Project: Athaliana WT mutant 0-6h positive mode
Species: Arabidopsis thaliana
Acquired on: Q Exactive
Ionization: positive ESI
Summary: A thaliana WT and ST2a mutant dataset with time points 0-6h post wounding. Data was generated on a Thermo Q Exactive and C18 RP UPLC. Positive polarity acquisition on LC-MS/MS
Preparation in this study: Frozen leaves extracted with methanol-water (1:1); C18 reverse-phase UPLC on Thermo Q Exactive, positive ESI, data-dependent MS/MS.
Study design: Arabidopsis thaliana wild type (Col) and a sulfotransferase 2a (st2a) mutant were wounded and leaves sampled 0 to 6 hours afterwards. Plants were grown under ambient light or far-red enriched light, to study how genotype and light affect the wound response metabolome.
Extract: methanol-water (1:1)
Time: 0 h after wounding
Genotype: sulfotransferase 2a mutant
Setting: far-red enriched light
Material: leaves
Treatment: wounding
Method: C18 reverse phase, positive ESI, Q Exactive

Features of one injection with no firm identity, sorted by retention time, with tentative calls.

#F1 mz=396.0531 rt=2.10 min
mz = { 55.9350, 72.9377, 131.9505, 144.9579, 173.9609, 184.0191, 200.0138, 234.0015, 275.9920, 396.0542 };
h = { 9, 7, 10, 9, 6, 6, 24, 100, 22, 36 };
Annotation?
Ion C12H23KNO7S2+, likely [M+K]+ of C12H23NO7S2; structure open. Class: Organooxygen compounds. Another ion of the same compound would help confirm this. Estimated probability 0.88.
Peak assignments: 396.0542 = precursor; 275.9920 = C11H11KNOS2+; 200.0138 = C6H11KNO2S+; 184.0191 = C6H11KNOS+

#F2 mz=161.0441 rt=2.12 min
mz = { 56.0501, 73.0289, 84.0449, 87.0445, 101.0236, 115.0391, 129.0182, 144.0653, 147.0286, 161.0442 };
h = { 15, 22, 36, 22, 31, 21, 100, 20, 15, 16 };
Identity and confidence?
Ion C6H9O5+, likely [M+H]+ of C6H8O5; structure open. Estimated probability 0.83.
Chance of each structure for C6H8O5 [M+H]+: 0.08 2-hydroxy-3,4-dimethoxy-2H-furan-5-one, COC1=C(OC)C(O)OC1=O; 0.05 COC1=C(O)C(=O)OC1OC (in silico); 0.87 something else
Peak assignments: 161.0442 = precursor; 147.0286 = C5H7O5+ (CH2 lost); 129.0182 = C5H5O4+ (CH4O lost); 115.0391 = C5H7O3+ (CH2O2 lost); 101.0236 = C4H5O3+ (C2H4O2 lost); 87.0445 = C4H7O2+ (C2H2O3 lost); 73.0289 = C3H5O2+ (C3H4O3 lost)

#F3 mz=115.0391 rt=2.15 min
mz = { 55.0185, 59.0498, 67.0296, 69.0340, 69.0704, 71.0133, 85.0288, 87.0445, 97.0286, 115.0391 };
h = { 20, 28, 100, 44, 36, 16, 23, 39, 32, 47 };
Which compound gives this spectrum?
Ion C5H7O3+, likely [M+H]+ of C5H6O3; structure open. Estimated probability 0.85.
Chance of each structure for C5H6O3 [M+H]+: 0.07 CC1=C(O)C(=O)CO1; 0.03 2-oxopentanedial, O=CCCC(=O)C=O; 0.90 something else
Peak assignments: 115.0391 = precursor; 97.0286 = C5H5O2+ (H2O lost); 87.0445 = C4H7O2+ (CO lost); 85.0288 = C4H5O2+ (CH2O lost); 71.0133 = C3H3O2+ (C2H4O lost); 69.0340 = C4H5O+ (CH2O2 lost); 59.0498 = C3H7O+ (C2O2 lost); 55.0185 = C3H3O+ (C2H4O2 lost)
